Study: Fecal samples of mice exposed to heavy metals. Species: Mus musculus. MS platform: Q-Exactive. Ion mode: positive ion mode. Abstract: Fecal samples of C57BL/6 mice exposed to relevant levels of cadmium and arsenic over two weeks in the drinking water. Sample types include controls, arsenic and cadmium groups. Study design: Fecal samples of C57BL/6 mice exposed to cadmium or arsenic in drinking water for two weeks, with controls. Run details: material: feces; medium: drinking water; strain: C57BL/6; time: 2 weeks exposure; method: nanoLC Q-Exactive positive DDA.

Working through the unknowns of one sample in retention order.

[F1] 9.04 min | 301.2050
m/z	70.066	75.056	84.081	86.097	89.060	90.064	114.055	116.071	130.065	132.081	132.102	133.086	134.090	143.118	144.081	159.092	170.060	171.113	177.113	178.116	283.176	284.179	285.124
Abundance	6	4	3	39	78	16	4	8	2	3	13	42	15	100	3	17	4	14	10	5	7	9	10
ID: Best ion formula, uncertain: C12H30NO7+. The selected precursor is its M+1 isotope peak. Confidence 0.81.

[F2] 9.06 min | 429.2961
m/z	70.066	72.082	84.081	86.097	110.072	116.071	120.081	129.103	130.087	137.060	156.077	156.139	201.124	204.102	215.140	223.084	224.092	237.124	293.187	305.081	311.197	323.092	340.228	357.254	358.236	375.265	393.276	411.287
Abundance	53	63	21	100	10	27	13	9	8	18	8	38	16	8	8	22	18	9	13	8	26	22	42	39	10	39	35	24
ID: Ion C22H41N2O6+, likely [M+H]+ of C22H40N2O6; structure open. Confidence 0.89.
Peak assignments: m/z 70.066 C4H8N+ | m/z 72.082 C4H10N+ | m/z 84.081 C5H10N+ | m/z 86.097 C5H12N+ | m/z 116.071 C5H10NO2+ | m/z 120.081 C8H10N+ | m/z 129.103 C6H13N2O+ | m/z 130.087 C6H12NO2+ | m/z 137.060 C8H9O2+ | m/z 156.139 C9H18NO+ | m/z 201.124 C9H17N2O3+ | m/z 204.102 C12H14NO2+ | m/z 215.140 C10H19N2O3+ | m/z 223.084 C11H13NO4+• | m/z 224.092 C11H14NO4+ | m/z 311.197 C16H27N2O4+ (C6H14O2 lost) | m/z 340.228 C22H30NO2+ (H11NO4 lost) | m/z 357.254 C22H33N2O2+ (H8O4 lost) | m/z 375.265 C22H35N2O3+ (3 H2O lost) | m/z 393.276 C22H37N2O4+ (2 H2O lost) | m/z 411.287 C22H39N2O5+ (H2O lost)

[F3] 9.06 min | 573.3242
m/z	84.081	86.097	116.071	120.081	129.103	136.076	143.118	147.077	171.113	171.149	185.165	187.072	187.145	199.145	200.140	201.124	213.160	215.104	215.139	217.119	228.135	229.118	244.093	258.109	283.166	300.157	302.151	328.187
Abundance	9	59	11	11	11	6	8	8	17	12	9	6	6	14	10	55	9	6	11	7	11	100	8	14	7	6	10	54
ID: [M+H]+ of C25H44N6O9; a weak lead is CC(C)CC(N)C(=O)NC(CC(N)=O)C(=O)NC(C(=O)NC(CCC(=O)O)C(=O)NC(C(=O)O)C(C)C)C(C)C or something close to it. Confidence 0.51.
Peak assignments: m/z 84.081 C5H10N+ | m/z 86.097 C5H12N+ | m/z 116.071 C5H10NO2+ | m/z 120.081 C8H10N+ | m/z 129.103 C6H13N2O+ | m/z 136.076 C8H10NO+ | m/z 143.118 C7H15N2O+ | m/z 147.077 C5H11N2O3+ | m/z 171.113 C8H15N2O2+ | m/z 171.149 C9H19N2O+ | m/z 185.165 C10H21N2O+ | m/z 187.072 C7H11N2O4+ | m/z 187.145 C9H19N2O2+ | m/z 199.145 C10H19N2O2+ | m/z 200.140 C9H18N3O2+ | m/z 201.124 C9H17N2O3+ | m/z 213.160 C11H21N2O2+ | m/z 215.139 C10H19N2O3+ | m/z 217.119 C9H17N2O4+ | m/z 228.135 C10H18N3O3+ | m/z 229.118 C10H17N2O4+ | m/z 244.093 C9H14N3O5+ | m/z 258.109 C10H16N3O5+ | m/z 283.166 C14H23N2O4+ | m/z 300.157 C13H22N3O5+ | m/z 302.151 C16H20N3O3+ | m/z 328.187 C15H26N3O5+

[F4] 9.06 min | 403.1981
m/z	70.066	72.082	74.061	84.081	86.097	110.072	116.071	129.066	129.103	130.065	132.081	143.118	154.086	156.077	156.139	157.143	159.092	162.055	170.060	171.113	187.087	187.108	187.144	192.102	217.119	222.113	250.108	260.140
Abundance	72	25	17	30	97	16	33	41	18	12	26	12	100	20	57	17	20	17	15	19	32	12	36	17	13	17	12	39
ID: [M+H]+ of C20H26N4O5; a weak lead is CC(O)C(N)C(=O)NC(Cc1c[nH]c2ccccc12)C(=O)N1CCCC1C(=O)O or something close to it. Class: Carboxylic acids and derivatives. Confidence 0.50.
Peak assignments: m/z 70.066 C4H8N+ | m/z 72.082 C4H10N+ | m/z 74.061 C3H8NO+ | m/z 84.081 C5H10N+ | m/z 86.097 C5H12N+ | m/z 110.072 C5H8N3+ | m/z 116.071 C5H10NO2+ | m/z 129.066 C5H9N2O2+ | m/z 129.103 C6H13N2O+ | m/z 130.065 C9H8N+ | m/z 132.081 C9H10N+ | m/z 143.118 C7H15N2O+ | m/z 154.086 C8H12NO2+ | m/z 156.077 C6H10N3O2+ | m/z 156.139 C9H18NO+ | m/z 159.092 C10H11N2+ | m/z 162.055 C9H8NO2+ | m/z 170.060 C11H8NO+ | m/z 171.113 C8H15N2O2+ | m/z 187.087 C11H11N2O+ | m/z 187.108 C8H15N2O3+ | m/z 187.144 C9H19N2O2+ | m/z 192.102 C11H14NO2+ | m/z 217.119 C9H17N2O4+ (C11H10N2O lost) | m/z 222.113 C12H16NO3+ (C8H11N3O2 lost) | m/z 250.108 C13H16NO4+ (C7H11N3O lost) | m/z 260.140 C14H18N3O2+ (C6H9NO3 lost)

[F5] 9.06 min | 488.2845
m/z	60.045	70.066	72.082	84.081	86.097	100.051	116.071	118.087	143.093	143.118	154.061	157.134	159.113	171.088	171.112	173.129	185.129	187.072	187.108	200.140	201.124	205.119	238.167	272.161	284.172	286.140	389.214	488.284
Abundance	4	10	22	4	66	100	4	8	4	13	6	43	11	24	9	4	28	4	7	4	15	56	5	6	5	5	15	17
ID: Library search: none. No formula scored well. Low-mass fragments fit 171.088 C6H11N4O2+, 154.061 C6H8N3O2+, 118.087 C5H12NO2+, 100.051 C3H6N3O+, 86.097 C5H12N+, 72.082 C4H10N+, 70.066 C4H8N+.

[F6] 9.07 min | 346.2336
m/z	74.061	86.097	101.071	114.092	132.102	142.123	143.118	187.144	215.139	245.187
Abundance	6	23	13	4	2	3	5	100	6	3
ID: [M+H]+ of C16H31N3O5; a weak lead is Thr-Ile-Leu, CCC(C)C(NC(=O)C(N)C(C)O)C(=O)NC(CC(C)C)C(=O)O or something close to it. Confidence 0.51.
Structure candidates for C16H31N3O5 [M+H]+, most likely first: Thr-Ile-Leu, CCC(C)C(NC(=O)C(N)C(C)O)C(=O)NC(CC(C)C)C(=O)O, p=7% | Thr-Ile-Ile, CCC(C)C(NC(=O)C(NC(=O)C(N)C(C)O)C(C)CC)C(=O)O, p=5% | Thr-Leu-Leu, CC(C)CC(NC(=O)C(CC(C)C)NC(=O)C(N)C(C)O)C(=O)O, p=5% | Thr-Leu-Ile, CCC(C)C(NC(=O)C(CC(C)C)NC(=O)C(N)C(C)O)C(=O)O, p=4% | not listed, p=79%
Peak assignments: m/z 74.061 C3H8NO+ | m/z 86.097 C5H12N+ | m/z 101.071 C4H9N2O+ | m/z 114.092 C6H12NO+ | m/z 143.118 C7H15N2O+ | m/z 187.144 C9H19N2O2+ (C7H13NO3 lost) | m/z 215.139 C10H19N2O3+ (C6H13NO2 lost)

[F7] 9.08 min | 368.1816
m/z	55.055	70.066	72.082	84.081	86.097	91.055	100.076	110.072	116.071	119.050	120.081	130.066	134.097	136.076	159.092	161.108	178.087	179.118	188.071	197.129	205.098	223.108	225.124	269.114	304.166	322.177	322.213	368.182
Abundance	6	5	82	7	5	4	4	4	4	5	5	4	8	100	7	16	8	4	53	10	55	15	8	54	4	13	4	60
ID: Ion C17H26N3O6+, likely [M+H]+ of C17H25N3O6; structure open. Confidence 0.78.
Peak assignments: m/z 55.055 C4H7+ | m/z 70.066 C4H8N+ | m/z 72.082 C4H10N+ | m/z 84.081 C5H10N+ | m/z 86.097 C5H12N+ | m/z 91.055 C7H7+ | m/z 110.072 C5H8N3+ | m/z 119.050 C8H7O+ | m/z 120.081 C8H10N+ | m/z 134.097 C9H12N+ | m/z 136.076 C8H10NO+ | m/z 159.092 C10H11N2+ | m/z 161.108 C10H13N2+ | m/z 178.087 C10H12NO2+ (C7H14N2O4 lost) | m/z 179.118 C10H15N2O+ (C7H11NO5 lost) | m/z 188.071 C11H10NO2+ (C6H16N2O4 lost) | m/z 197.129 C10H17N2O2+ (C7H9NO4 lost) | m/z 205.098 C11H13N2O2+ (C6H13NO4 lost) | m/z 223.108 C11H15N2O3+ (C6H11NO3 lost) | m/z 225.124 C11H17N2O3+ (C6H9NO3 lost) | m/z 269.114 C12H17N2O5+ (C5H9NO lost) | m/z 322.177 C16H24N3O4+ (CH2O2 lost) | m/z 368.182 precursor

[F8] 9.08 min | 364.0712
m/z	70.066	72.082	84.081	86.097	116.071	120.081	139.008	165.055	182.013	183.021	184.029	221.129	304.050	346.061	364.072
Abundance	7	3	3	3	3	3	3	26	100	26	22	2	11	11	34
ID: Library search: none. No formula scored well. Mass differences fit H2O to 346.061, C2H4O2 to 304.050. Low-mass fragments fit 70.066 C4H8N+.

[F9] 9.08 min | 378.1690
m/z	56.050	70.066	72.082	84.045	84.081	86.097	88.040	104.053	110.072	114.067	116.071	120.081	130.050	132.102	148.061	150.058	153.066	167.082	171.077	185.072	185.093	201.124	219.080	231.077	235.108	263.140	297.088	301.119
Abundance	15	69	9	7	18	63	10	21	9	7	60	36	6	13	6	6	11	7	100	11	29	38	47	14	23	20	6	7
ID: Best ion formula, uncertain: C15H28N3O6S+. This scan alone may not settle the call. Confidence 0.69.
Peak assignments: m/z 56.050 C3H6N+ | m/z 70.066 C4H8N+ | m/z 72.082 C4H10N+ | m/z 84.045 C4H6NO+ | m/z 84.081 C5H10N+ | m/z 86.097 C5H12N+ | m/z 88.040 C3H6NO2+ | m/z 104.053 C4H10NS+ | m/z 110.072 C5H8N3+ | m/z 114.067 C4H8N3O+ | m/z 116.071 C5H10NO2+ | m/z 120.081 C8H10N+ | m/z 130.050 C5H8NO3+ | m/z 132.102 C6H14NO2+ | m/z 148.061 C5H10NO4+ | m/z 150.058 C5H12NO2S+ | m/z 153.066 C7H9N2O2+ | m/z 167.082 C8H11N2O2+ | m/z 171.077 C7H11N2O3+ | m/z 185.072 C11H9N2O+ (C4H19NO5S lost) | m/z 185.093 C8H13N2O3+ (C7H15NO3S lost) | m/z 201.124 C9H17N2O3+ (C6H11NO3S lost) | m/z 219.080 C8H15N2O3S+ (C7H13NO3 lost) | m/z 231.077 C12H11N2O3+ (C3H17NO3S lost) | m/z 235.108 C12H15N2O3+ (C3H13NO3S lost) | m/z 263.140 C14H19N2O3+ (CH9NO3S lost)

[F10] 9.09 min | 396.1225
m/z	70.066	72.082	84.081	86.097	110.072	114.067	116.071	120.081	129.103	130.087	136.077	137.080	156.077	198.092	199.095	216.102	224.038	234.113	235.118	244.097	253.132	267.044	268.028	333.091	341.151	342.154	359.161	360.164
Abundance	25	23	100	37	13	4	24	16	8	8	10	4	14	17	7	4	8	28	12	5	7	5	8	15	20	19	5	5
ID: Ion C17H22N3O6S+, likely [M+H]+ of C17H21N3O6S; structure open. Confidence 0.76.
Peak assignments: m/z 70.066 C4H8N+ | m/z 72.082 C4H10N+ | m/z 84.081 C5H10N+ | m/z 86.097 C5H12N+ | m/z 110.072 C5H8N3+ | m/z 114.067 C4H8N3O+ | m/z 116.071 C5H10NO2+ | m/z 120.081 C8H10N+ | m/z 129.103 C6H13N2O+ | m/z 130.087 C6H12NO2+ | m/z 136.077 C8H10NO+ | m/z 156.077 C6H10N3O2+ | m/z 216.102 C13H14NO2+ (C4H8N2O4S lost) | m/z 224.038 C10H10NO3S+ (C7H12N2O3 lost) | m/z 234.113 C13H16NO3+ (C4H6N2O3S lost) | m/z 267.044 C11H11N2O4S+ (C6H11NO2 lost) | m/z 268.028 C11H10NO5S+ (C6H12N2O lost) | m/z 333.091 C16H17N2O4S+ (CH5NO2 lost)

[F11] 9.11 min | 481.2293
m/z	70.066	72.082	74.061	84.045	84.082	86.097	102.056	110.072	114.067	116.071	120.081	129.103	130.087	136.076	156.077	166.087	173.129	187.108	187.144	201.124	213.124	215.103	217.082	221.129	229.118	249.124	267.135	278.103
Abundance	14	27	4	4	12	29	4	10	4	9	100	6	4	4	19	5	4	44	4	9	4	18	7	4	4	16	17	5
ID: Ion C22H33N4O8+, likely [M+H]+ of C22H32N4O8; structure open. Class: Polypeptides. Confidence 0.81.
Peak assignments: m/z 70.066 C4H8N+ | m/z 72.082 C4H10N+ | m/z 84.082 C5H10N+ | m/z 86.097 C5H12N+ | m/z 110.072 C5H8N3+ | m/z 116.071 C5H10NO2+ | m/z 120.081 C8H10N+ | m/z 129.103 C6H13N2O+ | m/z 136.076 C8H10NO+ | m/z 156.077 C6H10N3O2+ | m/z 166.087 C9H12NO2+ | m/z 173.129 C8H17N2O2+ | m/z 187.108 C8H15N2O3+ | m/z 201.124 C9H17N2O3+ | m/z 215.103 C9H15N2O4+ | m/z 217.082 C8H13N2O5+ | m/z 221.129 C12H17N2O2+ | m/z 249.124 C13H17N2O3+ | m/z 267.135 C13H19N2O4+ | m/z 278.103 C14H16NO5+

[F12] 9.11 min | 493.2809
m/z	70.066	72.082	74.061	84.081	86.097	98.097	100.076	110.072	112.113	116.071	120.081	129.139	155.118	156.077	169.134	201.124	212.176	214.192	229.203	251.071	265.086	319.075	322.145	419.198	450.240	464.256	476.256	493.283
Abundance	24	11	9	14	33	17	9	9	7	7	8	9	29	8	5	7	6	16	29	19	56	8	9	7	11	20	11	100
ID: Best ion formula, uncertain: C28H37N4O4+. Confidence 0.50.
Structure candidates for C28H36N4O4 [M+H]+, most likely first: O=C1C2c3cc(ccc3OC2c2ccc(O)cc2)C2CC(O)=NCCCN1CCCCNCCCN2, p=21% | not listed, p=79%
Peak assignments: m/z 70.066 C4H8N+ | m/z 72.082 C4H10N+ | m/z 74.061 C3H8NO+ | m/z 84.081 C5H10N+ | m/z 86.097 C5H12N+ | m/z 98.097 C6H12N+ | m/z 100.076 C5H10NO+ | m/z 110.072 C5H8N3+ | m/z 112.113 C7H14N+ | m/z 116.071 C5H10NO2+ | m/z 120.081 C8H10N+ | m/z 129.139 C7H17N2+ | m/z 155.118 C8H15N2O+ | m/z 156.077 C6H10N3O2+ | m/z 169.134 C9H17N2O+ | m/z 201.124 C9H17N2O3+ | m/z 212.176 C11H22N3O+ | m/z 214.192 C11H24N3O+ | m/z 229.203 C11H25N4O+ | m/z 251.071 C16H11O3+ | m/z 265.086 C17H13O3+ | m/z 322.145 C20H20NO3+ (C8H17N3O lost) | m/z 419.198 C25H27N2O4+ (C3H10N2 lost) | m/z 450.240 C26H32N3O4+ (C2H5N lost) | m/z 464.256 C27H34N3O4+ (CH3N lost) | m/z 476.256 C28H34N3O4+ (NH3 lost) | m/z 493.283 precursor

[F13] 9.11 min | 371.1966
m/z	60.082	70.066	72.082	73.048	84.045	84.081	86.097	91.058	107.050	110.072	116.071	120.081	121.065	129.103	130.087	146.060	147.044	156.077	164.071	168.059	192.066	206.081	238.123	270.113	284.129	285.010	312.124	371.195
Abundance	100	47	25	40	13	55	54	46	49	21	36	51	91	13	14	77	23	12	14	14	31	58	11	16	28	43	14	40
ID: Ion C21H27N2O4+, likely [M]+ of C21H27N2O4; structure open. Confidence 0.86.
Structure candidates for C21H27N2O4 [M]+, most likely first: C[N+](C)(C)C(Cc1ccc(O)cc1)C(=O)NC(Cc1ccccc1)C(=O)O (in silico), p=22% | not listed, p=78%
Peak assignments: m/z 60.082 C3H10N+ | m/z 70.066 C4H8N+ | m/z 72.082 C4H10N+ | m/z 84.045 C4H6NO+ | m/z 84.081 C5H10N+ | m/z 86.097 C5H12N+ | m/z 107.050 C7H7O+ | m/z 116.071 C5H10NO2+ | m/z 120.081 C8H10N+ | m/z 121.065 C8H9O+ | m/z 129.103 C6H13N2O+ | m/z 130.087 C6H12NO2+ | m/z 146.060 C9H8NO+ | m/z 147.044 C9H7O2+ | m/z 164.071 C9H10NO2+ | m/z 192.066 C10H10NO3+ (C11H17NO lost) | m/z 206.081 C11H12NO3+ (C10H15NO lost) | m/z 238.123 C16H16NO+ (C5H11NO3 lost) | m/z 270.113 C16H16NO3+ (C5H11NO lost) | m/z 284.129 C17H18NO3+ (C4H9NO lost) | m/z 312.124 C18H18NO4+ (C3H9N lost) | m/z 371.195 precursor

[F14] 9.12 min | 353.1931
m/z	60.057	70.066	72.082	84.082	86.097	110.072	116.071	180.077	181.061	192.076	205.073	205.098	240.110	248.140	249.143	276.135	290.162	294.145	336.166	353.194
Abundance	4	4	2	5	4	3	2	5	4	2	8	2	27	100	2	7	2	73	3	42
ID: Best ion formula, uncertain: C15H25N6O4+. Confidence 0.63.
Peak assignments: m/z 84.082 C5H10N+ | m/z 86.097 C5H12N+ | m/z 180.077 C8H10N3O2+ (C7H15N3O2 lost) | m/z 181.061 C8H9N2O3+ (C7H16N4O lost) | m/z 205.073 C9H9N4O2+ (C6H16N2O2 lost) | m/z 240.110 C9H14N5O3+ (C6H11NO lost) | m/z 248.140 C13H18N3O2+ (C2H7N3O2 lost) | m/z 276.135 C14H18N3O3+ (CH7N3O lost) | m/z 294.145 C14H20N3O4+ (CH5N3 lost) | m/z 353.194 precursor

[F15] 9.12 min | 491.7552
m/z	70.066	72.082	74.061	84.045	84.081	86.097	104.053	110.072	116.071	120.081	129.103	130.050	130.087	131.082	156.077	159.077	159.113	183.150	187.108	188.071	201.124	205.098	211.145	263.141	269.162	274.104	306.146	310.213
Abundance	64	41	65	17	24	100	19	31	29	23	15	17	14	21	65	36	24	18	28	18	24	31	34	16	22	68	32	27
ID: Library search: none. No formula scored well. Low-mass fragments fit 159.077 C6H11N2O3+, 156.077 C6H10N3O2+, 131.082 C5H11N2O2+, 130.050 C5H8NO3+, 120.081 C8H10N+, 116.071 C5H10NO2+, 110.072 C5H8N3+, 86.097 C5H12N+, 84.081 C5H10N+, 84.045 C4H6NO+, 74.061 C3H8NO+, 72.082 C4H10N+, 70.066 C4H8N+.

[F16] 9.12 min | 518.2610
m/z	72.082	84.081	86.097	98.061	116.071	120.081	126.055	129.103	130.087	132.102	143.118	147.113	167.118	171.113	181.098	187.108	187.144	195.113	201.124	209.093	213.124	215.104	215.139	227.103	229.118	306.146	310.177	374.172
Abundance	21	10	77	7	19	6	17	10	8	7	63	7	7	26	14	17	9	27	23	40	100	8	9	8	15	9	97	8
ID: Ion C25H36N5O7+, likely [M+H]+ of C25H35N5O7; structure open. Confidence 0.81.
Structure candidates for C25H35N5O7 [M+H]+, most likely first: O=C1CCC(C(=O)N2CCCC2C(=O)N2CCCC2C(=O)N2CCCC2C(=O)N2CCCC2C(=O)O)N1 (in silico), p=15% | not listed, p=85%
Peak assignments: m/z 72.082 C4H10N+ | m/z 84.081 C5H10N+ | m/z 86.097 C5H12N+ | m/z 98.061 C5H8NO+ | m/z 116.071 C5H10NO2+ | m/z 120.081 C8H10N+ | m/z 126.055 C6H8NO2+ | m/z 129.103 C6H13N2O+ | m/z 130.087 C6H12NO2+ | m/z 132.102 C6H14NO2+ | m/z 143.118 C7H15N2O+ | m/z 147.113 C6H15N2O2+ | m/z 167.118 C9H15N2O+ | m/z 171.113 C8H15N2O2+ | m/z 181.098 C9H13N2O2+ | m/z 187.108 C8H15N2O3+ | m/z 187.144 C9H19N2O2+ | m/z 195.113 C10H15N2O2+ | m/z 201.124 C9H17N2O3+ | m/z 209.093 C10H13N2O3+ | m/z 213.124 C10H17N2O3+ | m/z 215.104 C9H15N2O4+ | m/z 215.139 C10H19N2O3+ | m/z 227.103 C10H15N2O4+ | m/z 229.118 C10H17N2O4+ | m/z 306.146 C15H20N3O4+ | m/z 310.177 C15H24N3O4+ | m/z 374.172 C19H24N3O5+ (C6H12N2O2 lost)

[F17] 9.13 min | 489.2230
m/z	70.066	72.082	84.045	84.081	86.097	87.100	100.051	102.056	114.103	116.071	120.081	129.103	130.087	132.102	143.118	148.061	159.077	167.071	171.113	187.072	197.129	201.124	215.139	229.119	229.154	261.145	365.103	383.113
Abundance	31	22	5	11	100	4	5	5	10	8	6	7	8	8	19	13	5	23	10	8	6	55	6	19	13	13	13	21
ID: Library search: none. No formula scored well. Low-mass fragments fit 159.077 C6H11N2O3+, 120.081 C8H10N+, 116.071 C5H10NO2+, 114.103 C5H12N3+, 86.097 C5H12N+, 84.081 C5H10N+, 72.082 C4H10N+, 70.066 C4H8N+.

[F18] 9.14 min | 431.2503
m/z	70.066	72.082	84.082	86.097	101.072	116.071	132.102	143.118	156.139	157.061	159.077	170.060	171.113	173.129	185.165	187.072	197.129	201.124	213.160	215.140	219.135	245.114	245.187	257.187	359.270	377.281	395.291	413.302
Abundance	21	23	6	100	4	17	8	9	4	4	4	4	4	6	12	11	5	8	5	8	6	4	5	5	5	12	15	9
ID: Ion C19H35N4O7+, likely [M+H]+ of C19H34N4O7; structure open. Confidence 0.88.
Peak assignments: m/z 70.066 C4H8N+ | m/z 72.082 C4H10N+ | m/z 84.082 C5H10N+ | m/z 86.097 C5H12N+ | m/z 101.072 C4H9N2O+ | m/z 116.071 C5H10NO2+ | m/z 132.102 C6H14NO2+ | m/z 143.118 C7H15N2O+ | m/z 171.113 C8H15N2O2+ | m/z 173.129 C8H17N2O2+ | m/z 185.165 C10H21N2O+ | m/z 187.072 C7H11N2O4+ | m/z 197.129 C10H17N2O2+ | m/z 201.124 C9H17N2O3+ | m/z 213.160 C11H21N2O2+ | m/z 215.140 C10H19N2O3+ | m/z 219.135 C9H19N2O4+ | m/z 245.187 C12H25N2O3+ (C7H10N2O4 lost) | m/z 257.187 C13H25N2O3+ (C6H10N2O4 lost)

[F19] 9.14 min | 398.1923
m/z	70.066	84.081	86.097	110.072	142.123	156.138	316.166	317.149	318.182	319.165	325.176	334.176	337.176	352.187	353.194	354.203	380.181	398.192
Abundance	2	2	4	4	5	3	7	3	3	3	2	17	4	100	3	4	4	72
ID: Best ion formula, uncertain: C18H28N3O7+. Confidence 0.64.
Peak assignments: m/z 142.123 C8H16NO+ | m/z 316.166 C17H22N3O3+ (CH6O4 lost) | m/z 334.176 C17H24N3O4+ (CH2O2 + H2O lost) | m/z 337.176 C17H25N2O5+ (CH3NO2 lost) | m/z 352.187 C17H26N3O5+ (CH2O2 lost) | m/z 398.192 precursor
